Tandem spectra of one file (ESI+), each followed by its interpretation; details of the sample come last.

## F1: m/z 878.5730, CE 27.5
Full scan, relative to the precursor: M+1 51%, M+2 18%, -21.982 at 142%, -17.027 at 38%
695.503 (int. 100)
146.982 (int. 78) C2H5NaO4P+
91.954 (int. 37)
86.097 (int. 30) C5H12N+
91.948 (int. 17)
72.024 (int. 15)
184.074 (int. 15)
496.884 (int. 13)
124.828 (int. 11)
65.933 (int. 10)
Assignment: Ion C50H82NNaO8P+, likely [M+Na]+ of C50H82NO8P; structure open. Class: Glycerophospholipids. Retention time: 497 s.

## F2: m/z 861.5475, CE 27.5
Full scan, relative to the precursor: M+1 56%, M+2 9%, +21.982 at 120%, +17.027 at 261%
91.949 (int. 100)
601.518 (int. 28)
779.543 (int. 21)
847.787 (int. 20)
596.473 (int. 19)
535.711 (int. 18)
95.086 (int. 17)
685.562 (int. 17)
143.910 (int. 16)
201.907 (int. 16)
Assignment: Ion formula probably C45H82O13P+. Some main peaks are unassigned, so the spectrum may be mixed. Retention time: 497 s.

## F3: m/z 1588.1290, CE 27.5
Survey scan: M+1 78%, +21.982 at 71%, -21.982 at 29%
184.074 (int. 100) C5H15NO4P+
146.982 (int. 13)
621.486 (int. 8)
622.492 (int. 5)
1461.626 (int. 5)
1519.039 (int. 5)
595.854 (int. 4)
198.090 (int. 4)
482.323 (int. 3)
349.425 (int. 3)
Assignment: Ion formula probably C90H161N2O16P2+. Retention time: 497 s.

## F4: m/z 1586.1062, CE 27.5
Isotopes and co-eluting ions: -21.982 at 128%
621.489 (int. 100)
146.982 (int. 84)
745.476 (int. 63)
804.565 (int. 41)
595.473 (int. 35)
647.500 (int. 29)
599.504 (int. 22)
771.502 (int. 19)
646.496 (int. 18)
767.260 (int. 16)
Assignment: Ion formula probably C88H160N2NaO16P2+. Another ion of the same compound would help confirm this. Some main peaks are unassigned, so the spectrum may be mixed. Retention time: 497 s.

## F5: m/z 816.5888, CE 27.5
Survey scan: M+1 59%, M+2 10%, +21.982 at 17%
184.074 (int. 100)
633.488 (int. 11)
146.982 (int. 10) C2H5NaO4P+
86.097 (int. 9) C5H12N+
91.950 (int. 2)
Assignment: Ion formula probably C46H84NNaO7P+. Class: Glycerophospholipids. Retention time: 497 s.

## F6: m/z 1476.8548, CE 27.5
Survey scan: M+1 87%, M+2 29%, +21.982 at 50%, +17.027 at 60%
204.088 (int. 100) C8H14NO5+
264.269 (int. 80) C18H34N+
186.077 (int. 47) C8H12NO4+
126.056 (int. 33) C6H8NO2+
821.641 (int. 19)
738.693 (int. 19)
606.561 (int. 18)
834.316 (int. 18)
290.090 (int. 18)
1365.852 (int. 16)
Assignment: Ion C73H126N3O27+, likely [M+H]+ of C73H125N3O27; structure open. Retention time: 497 s.

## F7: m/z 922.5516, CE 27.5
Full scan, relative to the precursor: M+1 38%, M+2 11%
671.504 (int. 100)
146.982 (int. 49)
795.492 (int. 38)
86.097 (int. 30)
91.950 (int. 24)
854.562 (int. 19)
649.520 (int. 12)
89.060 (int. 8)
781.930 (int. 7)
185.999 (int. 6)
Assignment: By mass alone: 89.060 C4H9O2+, 86.097 C5H12N+. Retention time: 498 s.

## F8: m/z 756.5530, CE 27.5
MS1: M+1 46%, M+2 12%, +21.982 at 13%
184.074 (int. 100) C5H15NO4P+
86.097 (int. 4) C5H12N+
Assignment: Ion C42H79NO8P+, likely [M+H]+ of C42H78NO8P; structure open. Class: Glycerophospholipids. Retention time: 499 s.

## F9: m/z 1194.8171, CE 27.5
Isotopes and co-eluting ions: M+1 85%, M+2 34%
563.229 (int. 100)
619.292 (int. 52)
731.417 (int. 52) C44H59O9+
675.355 (int. 49) C40H51O9+
219.175 (int. 43) C15H23O+
787.480 (int. 18) C48H67O9+
843.542 (int. 15) C52H75O9+
729.293 (int. 14) C41H45O12+
899.605 (int. 13) C56H83O9+
415.177 (int. 10) C23H27O7+
Assignment: Ion formula probably C73H112NO12+. Retention time: 499 s.

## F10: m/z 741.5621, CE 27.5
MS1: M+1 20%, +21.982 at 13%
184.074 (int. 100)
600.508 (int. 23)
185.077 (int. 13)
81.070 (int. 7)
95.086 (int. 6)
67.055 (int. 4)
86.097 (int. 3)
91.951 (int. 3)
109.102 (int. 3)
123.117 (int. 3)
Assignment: Probably PC O-34:4, C42H78NO7P, as [M+H]+. The selected precursor is its M+1 isotope peak. Retention time: 500 s.

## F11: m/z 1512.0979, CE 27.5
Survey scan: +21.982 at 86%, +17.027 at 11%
184.074 (int. 100) C5H15NO4P+
756.550 (int. 5)
781.687 (int. 4)
221.347 (int. 4)
214.915 (int. 3)
564.072 (int. 3)
132.001 (int. 3)
213.271 (int. 3)
216.820 (int. 3)
130.191 (int. 3)
Assignment: Probably PC 34:3, C42H78NO8P, as [2M+H]+. Another ion of the same compound would help confirm this. Retention time: 500 s.

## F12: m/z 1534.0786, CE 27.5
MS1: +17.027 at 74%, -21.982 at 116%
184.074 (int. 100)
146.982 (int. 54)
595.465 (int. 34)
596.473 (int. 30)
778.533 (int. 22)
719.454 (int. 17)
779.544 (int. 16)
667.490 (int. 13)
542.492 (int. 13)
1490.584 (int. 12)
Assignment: Ion formula probably C84H156N2NaO16P2+. Another ion of the same compound would help confirm this. Some main peaks are unassigned, so the spectrum may be mixed. Retention time: 500 s.

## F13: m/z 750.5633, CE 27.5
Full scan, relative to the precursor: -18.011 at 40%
184.074 (int. 100) C5H15NO4P+
91.952 (int. 12)
218.748 (int. 4)
113.140 (int. 3)
152.882 (int. 3)
Assignment: Tentatively the lipid PS O-34:0 (C40H80NO9P, [M+H]+). Retention time: 504 s.

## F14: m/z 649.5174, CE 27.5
91.951 (int. 100)
95.086 (int. 31) C7H11+
67.055 (int. 28) C5H7+
81.070 (int. 23) C6H9+
135.118 (int. 19) C10H15+
141.024 (int. 17)
117.071 (int. 17) C9H9+
93.070 (int. 17) C7H9+
109.101 (int. 16) C8H13+
104.943 (int. 15)
Assignment: Ion formula C43H69O4+; adduct and structure open. Class: Glycerolipids. A better scan would help confirm this. Retention time: 504 s.

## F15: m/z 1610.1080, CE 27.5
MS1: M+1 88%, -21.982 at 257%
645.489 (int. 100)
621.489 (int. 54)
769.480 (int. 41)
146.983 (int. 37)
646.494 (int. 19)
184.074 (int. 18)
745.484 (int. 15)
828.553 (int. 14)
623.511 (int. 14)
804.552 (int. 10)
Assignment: Ion formula C90H160N2NaO16P2+; adduct and structure open. Another ion of the same compound would help confirm this. Some main peaks are unassigned, so the spectrum may be mixed. Retention time: 506 s.

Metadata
Sample origin: Mus musculus
Mass spectrometer: Thermo Q Exactive Orbitrap
Treatment: vehicle
Material: blood plasma
Medium: high-fat diet
Run details: chromatography: Reversed phase; Thermo Acclaim C30 (150 x 2.1mm,3um); sample source: Plasma; diet: HFD
Title: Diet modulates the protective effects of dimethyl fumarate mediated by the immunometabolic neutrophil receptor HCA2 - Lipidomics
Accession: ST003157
